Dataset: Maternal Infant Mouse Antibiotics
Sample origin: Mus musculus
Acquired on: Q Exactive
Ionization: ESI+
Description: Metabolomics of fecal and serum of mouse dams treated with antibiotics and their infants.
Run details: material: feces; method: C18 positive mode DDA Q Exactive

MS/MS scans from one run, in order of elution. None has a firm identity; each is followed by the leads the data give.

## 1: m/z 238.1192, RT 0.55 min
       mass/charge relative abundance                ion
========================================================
           59.0497                226           C3H7O+
           70.0655                153           C4H8N+
           72.0812                 65          C4H10N+
           84.0811                 99          C5H10N+
           87.0442                 72          C4H7O2+
           94.0654                115           C6H8N+
          101.0599                124          C5H9O2+
          105.0337                754           C7H5O+
          120.0808                 61          C8H10N+
          126.0221                 85
          146.0602                 99 C9H8NO+ (C2H8N2O2 lost)
          146.0967                460 C10H12N+ (CH4N2O3 lost)
          149.0600                331 C9H9O2+ (C2H7N3O lost)
          150.0552                323 C8H8NO2+ (C3H8N2O lost)
          163.0756                552 C10H11O2+ (CH5N3O lost)
          167.1180                106 C9H15N2O+ (C2HNO2 lost)
          174.0553                649 C10H8NO2+ (CH8N2O lost)
          175.0586                 63
          179.0706                108 C10H11O3+ (CH5N3 lost)
          192.0661                104 C10H10NO3+ (CH6N2 lost)
          192.1021               1000
          193.1055                145
          195.1131                679 C10H15N2O2+ (HNCO lost)
          196.1164                 81
          202.0502                224
          220.0608                 80
          222.1130                124
          238.1191                104 C11H16N3O3+ (precursor)
What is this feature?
Composition C11H16N3O3+; not identified further. This ion alone may not settle the call.

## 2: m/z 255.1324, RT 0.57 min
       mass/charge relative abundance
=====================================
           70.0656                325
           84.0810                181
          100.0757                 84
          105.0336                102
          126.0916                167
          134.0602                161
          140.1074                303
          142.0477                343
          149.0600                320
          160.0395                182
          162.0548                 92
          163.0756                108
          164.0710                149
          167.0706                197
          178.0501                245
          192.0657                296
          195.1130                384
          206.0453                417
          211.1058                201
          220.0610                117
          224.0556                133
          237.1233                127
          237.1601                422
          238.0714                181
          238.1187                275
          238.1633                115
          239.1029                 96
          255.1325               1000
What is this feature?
Fragments with one fitting formula: 167.0706 C9H11O3+, 140.1074 C8H14NO+, 126.0916 C7H12NO+, 100.0757 C5H10NO+, 84.0810 C5H10N+, 70.0656 C4H8N+. Formula: undetermined. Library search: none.

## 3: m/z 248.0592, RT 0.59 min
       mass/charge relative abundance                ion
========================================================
           56.0501                110           C3H6N+
           70.0656                106           C4H8N+
           72.0812                 48          C4H10N+
           84.0811                 67          C5H10N+
           86.0603                 44          C4H8NO+
           86.0967                 55          C5H12N+
           98.0602                 63          C5H8NO+
          104.0530                206         C4H10NS+
          109.0287                 37
          112.0218                 40          C5H6NS+
          116.0708                260        C5H10NO2+
          130.0865                 40        C6H12NO2+
          138.0375                112          C7H8NS+
          144.0658                 75        C6H10NO3+
          156.0482                 52 C7H10NOS+ (C2H4O4 lost)
          158.0274                143 C6H8NO2S+ (C3H6O3 lost)
          160.0758                138
          184.0430                930 C8H10NO2S+ (CH2O2 + H2O lost)
          185.0467                 67
          194.0817                 57
          201.1027                 61
          202.0537                124 C8H12NO3S+ (CH2O2 lost)
          212.0920                 41
          224.9275                102
          230.0487               1000 C9H12NO4S+ (H2O lost)
          230.1029                 59
          231.0521                 56
          248.0591                 55 C9H14NO5S+ (precursor)
Best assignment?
C9H14NO5S+; most likely C9H13NO5S as [M+H]+. No structure assigned. Likely class: Carboxylic acids and derivatives.
Chance of each structure for C9H13NO5S [M+H]+: CSCCC(NC(=O)C=CC(=O)O)C(=O)O, p=0.33; C=C(C(=O)O)C(=O)NC(CCSC)C(=O)O (in silico), p=0.04; none of these, p=0.63

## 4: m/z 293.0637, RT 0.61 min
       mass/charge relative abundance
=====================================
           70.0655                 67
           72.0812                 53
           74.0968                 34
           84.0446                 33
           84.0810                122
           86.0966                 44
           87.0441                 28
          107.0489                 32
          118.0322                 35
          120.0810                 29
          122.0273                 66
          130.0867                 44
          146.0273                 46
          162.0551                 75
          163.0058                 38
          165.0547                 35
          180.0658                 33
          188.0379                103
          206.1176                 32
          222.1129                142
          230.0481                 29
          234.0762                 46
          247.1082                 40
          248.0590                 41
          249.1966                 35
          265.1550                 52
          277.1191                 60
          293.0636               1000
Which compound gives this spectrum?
Fragments with one fitting formula: 130.0867 C6H12NO2+, 107.0489 C7H7O+, 87.0441 C4H7O2+, 86.0966 C5H12N+, 84.0810 C5H10N+, 84.0446 C4H6NO+, 74.0968 C4H12N+, 72.0812 C4H10N+, 70.0655 C4H8N+. Formula: undetermined. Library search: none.

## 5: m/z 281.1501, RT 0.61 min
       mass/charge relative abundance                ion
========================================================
           55.0549                 23            C4H7+
           58.0656                 20           C3H8N+
           60.0813                 72          C3H10N+
           70.0656                  7
           72.0812                232          C4H10N+
           73.0845                  9
           98.0602                  8
          101.0598                 10          C5H9O2+
          107.0490                 17           C7H7O+
          133.0649                 10           C9H9O+
          134.0603                 73          C8H8NO+
          136.0760                 89         C8H10NO+
          137.0792                 14
          148.0758                 10         C9H10NO+
          150.0553                  9
          165.0547                 11          C9H9O3+
          169.0585                  8
          176.0707                 19       C10H10NO2+
          178.1343                  8
          182.0814                 34 C9H12NO3+ (C5H9NO lost)
          182.1179                  8
          195.1129                 37 C10H15N2O2+ (C4H6O2 lost)
          220.1083                 11
          235.1445                205 C13H19N2O2+ (CH2O2 lost)
          236.1478                 28
          263.1396                  9
          265.1049                 11
          281.1500               1000 C14H21N2O4+ (precursor)
Best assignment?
Best ion formula, uncertain: C14H21N2O4+. Likely class: Carboxylic acids and derivatives. This scan alone may not settle the call.

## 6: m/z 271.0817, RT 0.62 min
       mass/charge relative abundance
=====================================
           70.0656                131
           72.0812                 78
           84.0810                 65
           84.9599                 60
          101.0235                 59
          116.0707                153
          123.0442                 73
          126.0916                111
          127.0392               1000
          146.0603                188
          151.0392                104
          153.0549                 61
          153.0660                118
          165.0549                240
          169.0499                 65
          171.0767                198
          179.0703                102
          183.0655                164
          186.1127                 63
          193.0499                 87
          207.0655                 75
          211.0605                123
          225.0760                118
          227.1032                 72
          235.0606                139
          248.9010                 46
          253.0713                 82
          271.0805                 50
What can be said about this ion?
Mass differences fit 2 H2O to 235.0606, CH2O2 to 225.0760, C2H4O2 to 211.0605. Fragments with one fitting formula: 169.0499 C8H9O4+, 153.0660 C7H9N2O2+, 153.0549 C8H9O3+, 127.0392 C6H7O3+, 123.0442 C7H7O2+, 116.0707 C5H10NO2+, 101.0235 C4H5O3+, 84.0810 C5H10N+, 70.0656 C4H8N+. Formula: undetermined. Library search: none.

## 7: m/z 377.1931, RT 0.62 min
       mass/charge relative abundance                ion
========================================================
           58.0657                110           C3H8N+
           70.0655                187           C4H8N+
           72.0811                 89          C4H10N+
           81.0337                 80           C5H5O+
           84.0447                 86          C4H6NO+
           84.0810                227          C5H10N+
           86.0966                248          C5H12N+
           97.0285                 73          C5H5O2+
          110.0602                119          C6H8NO+
          116.0708                132        C5H10NO2+
          130.0867                 69        C6H12NO2+
          132.1022                188        C6H14NO2+
          136.0396                216         C7H6NO2+
          140.0709                 99        C7H10NO2+
          152.0711                 77        C8H10NO2+
          160.0757                 78        C10H10NO+
          162.0550                 96         C9H8NO2+
          169.1340                 90        C9H17N2O+
          184.0605                122        C8H10NO4+
          201.0693                 68
          215.1391                139      C10H19N2O3+
          295.1656                136 C15H23N2O4+ (CH6O4 lost)
          311.1606               1000 C15H23N2O5+ (CH6O3 lost)
          312.1635                174
          333.1118                 88
          341.1709                189 C16H25N2O6+ (2 H2O lost)
          342.1755                 68
          377.1958                122 C16H29N2O8+ (precursor)
What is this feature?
C16H29N2O8+; most likely C16H28N2O8 as [M+H]+. No structure assigned. This scan alone may not settle the call.
Chance of each structure for C16H28N2O8 [M+H]+: CC(C)C(NCC(=O)C(O)C(O)C(O)CO)C(=O)N1CCCC1C(=O)O (in silico), p=0.06; CC(C)C(NCC1(O)OC(CO)C(O)C1O)C(=O)N1CCCC1C(=O)O (in silico), p=0.04; none of these, p=0.90

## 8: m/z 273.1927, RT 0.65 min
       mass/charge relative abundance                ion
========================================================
           70.0656                154           C4H8N+
           71.0496                 33
           71.0608                 44          C3H7N2+
           72.0812                 60          C4H10N+
           84.0809                 58          C5H10N+
          110.0602                 75          C6H8NO+
          112.0758                 35
          115.0869                160        C5H11N2O+
          116.0708                153        C5H10NO2+
          153.0662                636
          154.0695                 40
          158.1179                 93        C8H16NO2+
          171.0767               1000       C7H11N2O3+
          172.0799                 79
          172.1084                 39
          185.1287                 92 C9H17N2O2+ (C3H8N2O lost)
          186.1127                192 C9H16NO3+ (C3H9N3 lost)
          203.1398                 37
          203.1506                 92 C8H19N4O2+ (C4H6O lost)
          209.0564                 35
          209.0921                 59
          227.1029                287
          228.1063                 49
          229.1550                 35
          255.0975                 81
          256.0649                 41
          257.1501                 66
          273.1926                757 C12H25N4O3+ (precursor)
Best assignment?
C12H25N4O3+; most likely C12H24N4O3 as [M+H]+. No structure assigned. Likely class: Carboxylic acids and derivatives.

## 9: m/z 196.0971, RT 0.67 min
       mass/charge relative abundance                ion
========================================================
           72.0812                 43          C4H10N+
           83.9300                 23
           89.0599                 28
           91.0544                 50            C7H7+
           95.0605                390
           96.0638                 26
          112.0871                204
          119.0494                180 C8H7O+ (C2H7NO2 lost)
          126.9722                 27
          131.9512                 28
          136.0760               1000 C8H10NO+ (C2H4O2 lost)
          137.0600                504 C8H9O2+ (C2H5NO lost)
          137.0792                 97
          138.0634                 37
          147.0443                121 C9H7O2+ (CH7NO lost)
          149.9618                 40
          151.0757                 24
          164.0342                 22
          168.0656                 26
          172.9778                 29
          178.1343                 52
          179.0705                281 C10H11O3+ (NH3 lost)
          179.1181                 20
          180.0738                 31
          196.0969                120 C10H14NO3+ (precursor)
What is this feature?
[M+H]+ of C10H13NO3; a weak lead is Tyrosine methyl ester, COC(=O)C(N)Cc1ccc(O)cc1 or something close to it.
Chance of each structure for C10H13NO3 [M+H]+: Tyrosine methyl ester, COC(=O)C(N)Cc1ccc(O)cc1, p=0.46; none of these, p=0.54

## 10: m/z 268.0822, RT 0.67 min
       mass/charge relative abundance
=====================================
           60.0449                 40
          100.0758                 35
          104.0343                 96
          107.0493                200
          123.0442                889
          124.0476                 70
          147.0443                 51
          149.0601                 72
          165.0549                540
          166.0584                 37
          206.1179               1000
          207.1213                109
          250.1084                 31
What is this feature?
Fragments with one fitting formula: 123.0442 C7H7O2+, 107.0493 C7H7O+, 104.0343 C3H6NO3+. Formula: undetermined. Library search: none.

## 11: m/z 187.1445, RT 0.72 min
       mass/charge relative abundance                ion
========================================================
           60.0449                364          C2H6NO+
           67.0547                 53            C5H7+
           69.0703                 72            C5H9+
           72.0448                 71          C3H6NO+
           72.0812                300          C4H10N+
           86.0966                422          C5H12N+
          100.0394                107 C4H6NO2+ (C5H13N lost)
          101.0599                126 C5H9O2+ (C4H10N2 lost)
          105.9347                 53
          109.1014                 93 C8H13+ (CH6N2O2 lost)
          111.0807                 63 C7H11O+ (C2H8N2O lost)
          113.1074                 66 C6H13N2+ (C3H6O2 lost)
          114.0916               1000 C6H12NO+ (C3H7NO lost)
          115.0948                 60
          118.0652                 79
          128.1072                984 C7H14NO+ (C2H5NO lost)
          128.9509                 56
          129.0548                 61
          129.1105                 86
          131.1181                767 C6H15N2O+ (C3H4O lost)
          142.0324                116
          142.0866                175 C7H12NO2+ (C2H7N lost)
          144.0810                 73
          145.1338                786 C7H17N2O+ (C2H2O lost)
          146.0603                418
          146.1371                 75
          163.9404                 77
          187.1444                323 C9H19N2O2+ (precursor)
Best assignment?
Composition C9H19N2O2+; not identified further. Likely class: Carboxylic acids and derivatives. This scan alone may not settle the call.

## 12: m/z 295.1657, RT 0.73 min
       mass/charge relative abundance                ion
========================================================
           58.0657                 52           C3H8N+
           60.0813                211          C3H10N+
           70.0655                 32           C4H8N+
           72.0811                 48          C4H10N+
           83.0494                 18           C5H7O+
           84.0810                 39          C5H10N+
           86.0603                 24          C4H8NO+
           86.0967                 18          C5H12N+
           96.0445                 22          C5H6NO+
          101.0598                 36          C5H9O2+
          107.0493                 45           C7H7O+
          116.0707                 18        C5H10NO2+
          122.0715                 65
          130.0865                 26        C6H12NO2+
          134.0603                 29          C8H8NO+
          136.0759                 45         C8H10NO+
          139.0981                 35
          161.0602                 21         C10H9O2+
          162.0917                 47        C10H12NO+
          190.0865                 44       C11H12NO2+
          195.1126                 17      C10H15N2O2+
          208.0971                 34 C11H14NO3+ (C4H9NO lost)
          216.1223                 21
          249.1600                 58 C14H21N2O2+ (CH2O2 lost)
          258.1440                 38
          276.1547                 74
          277.1182                 20
          295.1657               1000 C15H23N2O4+ (precursor)
Best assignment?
C15H23N2O4+; most likely C15H23N2O4 as [M]+. No structure assigned. Likely class: Carboxylic acids and derivatives.
Chance of each structure for C15H23N2O4 [M]+: CC(C(=O)NC(Cc1ccc(O)cc1)C(=O)O)[N+](C)(C)C (in silico), p=0.22; none of these, p=0.78

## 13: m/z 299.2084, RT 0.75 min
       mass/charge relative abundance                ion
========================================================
           70.0656                 69           C4H8N+
           84.0810                 82          C5H10N+
           85.0286                 21
          111.0555                 22
          126.0916                 37
          142.0477                154
          146.0603                 25
          167.1182                 29
          186.0741                 36
          194.1292                136       C10H16N3O+
          195.1131                876      C10H15N2O2+
          196.1165                 71
          210.0224                 31
          212.1397                125 C10H18N3O2+ (C4H9NO lost)
          213.1239                 57 C10H17N2O3+ (C4H10N2 lost)
          240.0770                 34
          254.1503               1000 C12H20N3O3+ (C2H7N lost)
          255.1330                153
          255.1539                144
          283.1296                 22
What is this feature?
Best ion formula, uncertain: C14H27N4O3+.

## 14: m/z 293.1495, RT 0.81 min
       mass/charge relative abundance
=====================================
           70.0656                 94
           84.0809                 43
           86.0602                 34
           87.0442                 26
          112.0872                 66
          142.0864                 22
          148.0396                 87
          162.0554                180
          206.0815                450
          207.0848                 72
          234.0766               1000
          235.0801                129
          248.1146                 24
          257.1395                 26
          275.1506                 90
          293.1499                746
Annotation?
Mass differences fit C3H9N to 234.0766. Fragments with one fitting formula: 112.0872 C5H10N3+, 70.0656 C4H8N+. Candidate ion formulas, none certain: C15H21N2O4+ (70% of fragment height). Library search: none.

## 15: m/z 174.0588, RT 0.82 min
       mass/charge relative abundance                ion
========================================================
           55.0185                637           C3H3O+
           67.0547                 44            C5H7+
           70.0656                 60           C4H8N+
           71.0496                155           C4H7O+
           79.0546                106 C6H7+ (CH5NO2S lost)
           81.0702                 90 C6H9+ (CH3NO2S lost)
           86.0603                198 C4H8NO+ (C3H4OS lost)
           87.0443                183 C4H7O2+ (C3H5NS lost)
           88.1123                 43
           93.0700                137 C7H9+ (H3NO2S lost)
           95.0857                147 C7H11+ (HNO2S lost)
           97.0650                258 C6H9O+ (CH3NOS lost)
          101.0600                 46 C5H9O2+ (C2H3NS lost)
          102.0374                 91 C4H8NS+ (C3H4O2 lost)
          106.9921                 62
          109.1013                 52
          111.0806                 73 C7H11O+ (HNOS lost)
          114.0372                 41 C5H8NS+ (C2H4O2 lost)
          114.0916                 51 C6H12NO+ (COS lost)
          115.0215                163 C5H7OS+ (C2H5NO lost)
          115.0755                 48 C6H11O2+ (CHNS lost)
          121.0650                 44
          125.0028                 49
          132.0481                650 C5H10NOS+ (C2H2O lost)
          132.9030                 45
          139.0755                116
          156.0117               1000
          157.0154                103
What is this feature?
Best ion formula, uncertain: C7H12NO2S+.
Chance of each structure: 3-(2-acetamidoethylsulfanyl)propanoic acid, CC(=O)NCCSCCC(=O)O as [M+H-H2O]+, p=0.28; S-(2-acetamidoethyl) prop-2-enethioate, C=CC(=O)SCCNC(C)=O as [M+H]+, p=0.10; CC(=O)NCCSC(=O)C(C)O as [M+H-H2O]+ (in silico), p=0.03; none of these, p=0.59

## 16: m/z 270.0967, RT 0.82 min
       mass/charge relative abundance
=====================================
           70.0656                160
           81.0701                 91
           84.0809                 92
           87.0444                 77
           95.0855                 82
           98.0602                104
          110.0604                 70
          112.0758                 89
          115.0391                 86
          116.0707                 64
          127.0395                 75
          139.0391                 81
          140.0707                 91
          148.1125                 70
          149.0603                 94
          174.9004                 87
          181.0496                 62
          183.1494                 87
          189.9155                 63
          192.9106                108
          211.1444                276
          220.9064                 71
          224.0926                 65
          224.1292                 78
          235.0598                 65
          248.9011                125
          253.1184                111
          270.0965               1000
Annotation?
Mass differences fit H2O + NH3 to 235.0598. Fragments with one fitting formula: 140.0707 C7H10NO2+, 139.0391 C7H7O3+, 127.0395 C6H7O3+, 116.0707 C5H10NO2+, 115.0391 C5H7O3+, 112.0758 C6H10NO+, 110.0604 C6H8NO+, 98.0602 C5H8NO+, 95.0855 C7H11+, 87.0444 C4H7O2+, 84.0809 C5H10N+, 81.0701 C6H9+, 70.0656 C4H8N+. Formula: undetermined. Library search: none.

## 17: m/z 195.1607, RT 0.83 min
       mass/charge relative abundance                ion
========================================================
           58.0657                 38
           70.0655               1000           C4H8N+
           71.0689                 39
           73.0289                 38
           80.0498                 58           C5H6N+
           83.9300                 23
           84.0810                 31
           89.0599                 46
          112.0871                756 C5H10N3+ (C5H9N lost)
          113.0904                 38
          125.9645                 22
          126.9723                 30
          131.9513                 31
          135.0442                 88
          137.0601                 31
          149.9618                 44
          150.0552                 27
          172.9777                 33
          178.0503                 33
          195.1607                214 C10H19N4+ (precursor)
What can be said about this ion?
Best ion formula, uncertain: C10H19N4+.

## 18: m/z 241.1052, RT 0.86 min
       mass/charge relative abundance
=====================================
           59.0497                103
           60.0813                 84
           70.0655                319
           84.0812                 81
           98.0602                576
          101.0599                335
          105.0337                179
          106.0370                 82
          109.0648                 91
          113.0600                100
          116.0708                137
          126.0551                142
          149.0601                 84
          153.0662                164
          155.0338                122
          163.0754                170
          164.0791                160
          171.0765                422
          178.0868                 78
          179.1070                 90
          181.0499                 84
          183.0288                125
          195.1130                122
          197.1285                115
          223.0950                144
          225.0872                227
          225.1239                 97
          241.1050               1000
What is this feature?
Mass differences fit H2O to 223.0950. Fragments with one fitting formula: 171.0765 C7H11N2O3+, 116.0708 C5H10NO2+, 113.0600 C6H9O2+, 109.0648 C7H9O+, 101.0599 C5H9O2+, 98.0602 C5H8NO+, 84.0812 C5H10N+, 70.0655 C4H8N+, 60.0813 C3H10N+, 59.0497 C3H7O+. Candidate ion formulas, none certain: C8H13N6O3+ (60% of fragment height). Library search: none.

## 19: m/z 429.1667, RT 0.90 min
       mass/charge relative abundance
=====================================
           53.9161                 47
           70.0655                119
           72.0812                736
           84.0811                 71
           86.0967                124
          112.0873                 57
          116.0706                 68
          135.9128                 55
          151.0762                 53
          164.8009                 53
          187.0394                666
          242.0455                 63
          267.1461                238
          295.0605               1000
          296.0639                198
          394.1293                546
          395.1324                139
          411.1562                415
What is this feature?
Mass differences fit H2O to 411.1562, H2O + NH3 to 394.1293. Candidate ion formulas, none certain: C22H25N2O7+ (84% of fragment height). Top candidate: [M+H]+ of C22H24N2O7. Under C22H25N2O7+: assigned ions: 411.1562 C22H23N2O6+, 394.1293 C22H20NO6+, 295.0605 C17H11O5+, 242.0455 C13H8NO4+, 187.0394 C11H7O3+, 151.0762 C9H11O2+, 116.0706 C5H10NO2+, 86.0967 C5H12N+, 84.0811 C5H10N+, 72.0812 C4H10N+, 70.0655 C4H8N+. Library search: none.
